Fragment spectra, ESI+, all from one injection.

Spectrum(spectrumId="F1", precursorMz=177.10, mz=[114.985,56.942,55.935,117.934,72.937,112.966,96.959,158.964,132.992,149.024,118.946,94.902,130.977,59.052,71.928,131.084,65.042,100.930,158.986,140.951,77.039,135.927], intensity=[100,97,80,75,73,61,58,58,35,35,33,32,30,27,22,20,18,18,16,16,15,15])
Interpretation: Likely inorganic or metal-containing ion. It comes off at 0.2 min.

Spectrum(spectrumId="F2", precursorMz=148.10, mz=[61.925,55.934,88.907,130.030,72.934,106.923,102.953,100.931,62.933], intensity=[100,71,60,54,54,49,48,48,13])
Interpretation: Likely inorganic or metal-containing ion. A better scan would help confirm this. It comes off at 0.2 min.

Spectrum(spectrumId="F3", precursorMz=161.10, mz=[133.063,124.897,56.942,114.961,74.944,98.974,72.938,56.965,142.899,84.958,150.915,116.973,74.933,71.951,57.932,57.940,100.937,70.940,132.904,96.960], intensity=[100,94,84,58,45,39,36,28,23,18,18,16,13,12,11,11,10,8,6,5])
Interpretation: Likely inorganic or metal-containing ion. It comes off at 0.2 min.

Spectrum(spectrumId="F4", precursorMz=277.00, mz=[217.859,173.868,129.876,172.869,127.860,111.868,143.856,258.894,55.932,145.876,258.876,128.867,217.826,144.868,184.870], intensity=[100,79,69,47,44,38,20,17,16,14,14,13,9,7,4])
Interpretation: Likely inorganic or metal-containing ion. It comes off at 0.2 min.

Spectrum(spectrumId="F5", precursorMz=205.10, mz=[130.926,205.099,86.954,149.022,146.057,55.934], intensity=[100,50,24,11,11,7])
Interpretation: Likely inorganic or metal-containing ion. A better scan would help confirm this. It comes off at 0.2 min.

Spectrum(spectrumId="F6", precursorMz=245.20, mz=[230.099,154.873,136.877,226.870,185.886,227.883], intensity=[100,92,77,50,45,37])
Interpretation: Likely inorganic or metal-containing ion. A better scan would help confirm this. It comes off at 0.2 min.

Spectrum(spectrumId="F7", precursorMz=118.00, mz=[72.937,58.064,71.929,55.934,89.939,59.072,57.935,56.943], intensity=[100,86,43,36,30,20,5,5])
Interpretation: Likely inorganic or metal-containing ion. It comes off at 0.2 min.

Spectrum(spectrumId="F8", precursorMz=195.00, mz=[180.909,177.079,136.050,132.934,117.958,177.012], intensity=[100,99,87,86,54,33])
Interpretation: Likely inorganic or metal-containing ion. A better scan would help confirm this. It comes off at 0.2 min.

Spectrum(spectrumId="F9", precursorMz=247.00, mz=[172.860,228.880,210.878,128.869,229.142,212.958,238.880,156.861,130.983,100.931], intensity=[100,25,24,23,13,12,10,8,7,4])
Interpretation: Likely inorganic or metal-containing ion. It comes off at 0.2 min.

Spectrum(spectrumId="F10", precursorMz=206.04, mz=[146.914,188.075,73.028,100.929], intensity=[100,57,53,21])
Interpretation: Likely inorganic or metal-containing ion. A better scan would help confirm this. It comes off at 0.2 min.

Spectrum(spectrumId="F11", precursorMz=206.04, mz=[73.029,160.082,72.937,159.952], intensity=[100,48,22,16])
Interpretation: Likely inorganic or metal-containing ion. A better scan would help confirm this. It comes off at 0.2 min.

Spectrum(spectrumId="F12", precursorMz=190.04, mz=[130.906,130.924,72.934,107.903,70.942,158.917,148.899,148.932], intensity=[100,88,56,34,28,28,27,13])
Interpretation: Likely inorganic or metal-containing ion. It comes off at 0.2 min.

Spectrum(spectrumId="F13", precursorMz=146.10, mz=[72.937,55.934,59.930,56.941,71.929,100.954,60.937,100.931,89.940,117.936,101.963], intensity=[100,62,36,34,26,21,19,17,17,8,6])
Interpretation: Likely inorganic or metal-containing ion. It comes off at 0.2 min.

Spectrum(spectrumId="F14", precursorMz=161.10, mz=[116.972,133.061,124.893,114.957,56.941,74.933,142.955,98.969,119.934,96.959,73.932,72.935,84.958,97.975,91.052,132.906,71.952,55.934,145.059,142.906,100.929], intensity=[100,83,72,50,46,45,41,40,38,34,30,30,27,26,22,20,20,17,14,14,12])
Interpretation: Likely inorganic or metal-containing ion. A better scan would help confirm this. It comes off at 0.2 min.

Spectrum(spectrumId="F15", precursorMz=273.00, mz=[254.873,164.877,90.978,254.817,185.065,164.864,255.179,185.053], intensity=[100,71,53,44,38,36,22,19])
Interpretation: Likely inorganic or metal-containing ion. A better scan would help confirm this. It comes off at 0.2 min.

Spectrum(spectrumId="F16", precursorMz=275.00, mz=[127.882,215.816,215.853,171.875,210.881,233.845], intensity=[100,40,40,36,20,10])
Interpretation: Likely inorganic or metal-containing ion. It comes off at 0.2 min.

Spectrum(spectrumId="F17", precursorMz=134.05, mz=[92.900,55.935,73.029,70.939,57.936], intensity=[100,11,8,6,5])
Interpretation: Likely inorganic or metal-containing ion. It comes off at 0.2 min.

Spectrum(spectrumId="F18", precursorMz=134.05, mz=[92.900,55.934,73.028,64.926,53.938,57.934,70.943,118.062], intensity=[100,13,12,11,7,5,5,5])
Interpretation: Likely inorganic or metal-containing ion. It comes off at 0.2 min.

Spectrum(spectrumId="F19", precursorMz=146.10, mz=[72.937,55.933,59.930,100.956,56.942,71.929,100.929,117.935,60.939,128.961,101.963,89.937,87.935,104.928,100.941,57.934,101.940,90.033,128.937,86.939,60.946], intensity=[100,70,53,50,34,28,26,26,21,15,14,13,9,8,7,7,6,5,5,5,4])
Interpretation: Likely inorganic or metal-containing ion. It comes off at 0.2 min.

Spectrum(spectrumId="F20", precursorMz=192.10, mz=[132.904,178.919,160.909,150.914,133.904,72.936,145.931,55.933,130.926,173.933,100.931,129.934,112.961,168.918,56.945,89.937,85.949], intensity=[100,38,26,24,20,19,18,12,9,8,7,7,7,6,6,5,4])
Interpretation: Likely inorganic or metal-containing ion. It comes off at 0.2 min.

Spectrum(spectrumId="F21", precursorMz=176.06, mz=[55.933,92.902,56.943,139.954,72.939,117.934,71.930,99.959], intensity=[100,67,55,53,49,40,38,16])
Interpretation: Likely inorganic or metal-containing ion. It comes off at 0.2 min.

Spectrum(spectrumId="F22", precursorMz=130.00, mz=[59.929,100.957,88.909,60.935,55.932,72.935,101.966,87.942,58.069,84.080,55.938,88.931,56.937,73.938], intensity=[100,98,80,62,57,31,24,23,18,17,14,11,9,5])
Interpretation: Likely inorganic or metal-containing ion. It comes off at 0.2 min.

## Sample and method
Sample origin: Mus musculus
Acquired on: ABI Sciex 5600 TripleTOF
Preparation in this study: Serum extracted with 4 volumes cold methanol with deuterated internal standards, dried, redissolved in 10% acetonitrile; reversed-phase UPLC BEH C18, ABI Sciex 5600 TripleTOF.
Treatment: none (chow diet)
Genotype: Ahr heterozygous (Ahr+/-)
Material: serum
Sample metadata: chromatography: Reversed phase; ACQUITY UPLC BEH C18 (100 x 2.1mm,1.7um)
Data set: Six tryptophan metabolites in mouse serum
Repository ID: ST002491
